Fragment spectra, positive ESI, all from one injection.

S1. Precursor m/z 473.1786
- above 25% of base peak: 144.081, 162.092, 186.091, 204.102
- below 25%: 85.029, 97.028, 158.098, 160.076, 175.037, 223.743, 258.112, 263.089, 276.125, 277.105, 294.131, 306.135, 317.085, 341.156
Fragments with one fitting formula: 144.081 C10H10N+, 97.028 C5H5O2+, 85.029 C4H5O2+. tR 2.3 min.

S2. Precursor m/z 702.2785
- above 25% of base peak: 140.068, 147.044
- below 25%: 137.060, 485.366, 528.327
Ion formula probably C34H42N3O13+. The selected precursor is its M+2 isotope peak. (p = 0.53). tR 2.9 min.

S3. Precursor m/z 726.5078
- above 25% of base peak: 81.070 [C6H9+], 95.086 [C7H11+], 597.488
- below 25%: 79.054 [C6H7+], 83.086 [C6H11+], 91.054 [C7H7+], 93.070 [C7H9+], 97.101, 105.070 [C8H9+], 107.086 [C8H11+], 109.101 [C8H13+], 113.000, 119.086 [C9H11+], 121.101, 123.117 [C9H15+], 131.085 [C10H11+], 133.101 [C10H13+], 135.117 [C10H15+], 147.117 [C11H15+], 149.133 [C11H17+], 159.117, 161.133 [C12H17+], 169.026 [C4H10O5P+], 173.133, 175.149, 261.221 [C18H29O+], 263.237 [C18H31O+], 337.274
[M+NH4]+ of C40H69O8P; a weak lead is CCC=CCC=CCC=CCCCCCCCC(=O)OC(COC(=O)CCCCCCCC=CCC=CCCCCC)COP(=O)(O)OC or something close to it. Class: Glycerophospholipids. (p = 0.66). tR 5.2 min.
Ranked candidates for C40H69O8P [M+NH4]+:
CCC=CCC=CCC=CCCCCCCCC(=O)OC(COC(=O)CCCCCCCC=CCC=CCCCCC)COP(=O)(O)OC: 0.66
CCC=CCC=CCC=CCCCCCCCCCC(=O)OC(COC(=O)CCCCCCCC=CCC=CCCC)COP(=O)(O)OC: 0.04
something else: 0.30

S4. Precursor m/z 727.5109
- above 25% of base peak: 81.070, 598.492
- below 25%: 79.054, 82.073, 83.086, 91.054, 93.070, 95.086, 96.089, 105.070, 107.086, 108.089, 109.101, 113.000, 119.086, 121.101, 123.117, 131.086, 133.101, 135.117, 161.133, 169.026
Ion formula probably C40H73NO8P+. The selected precursor is its M+1 isotope peak. tR 7.7 min.

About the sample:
Organism: Cucumis melo
MS platform: Q Exactive
Study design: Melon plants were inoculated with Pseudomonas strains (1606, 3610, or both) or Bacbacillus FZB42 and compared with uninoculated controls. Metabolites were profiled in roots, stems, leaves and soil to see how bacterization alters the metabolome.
This injection: material: stem 5; treatment: Pseudomonas 1606 and 3610 together
Title: bacterized plants
Keywords: Bacterized plants
MassIVE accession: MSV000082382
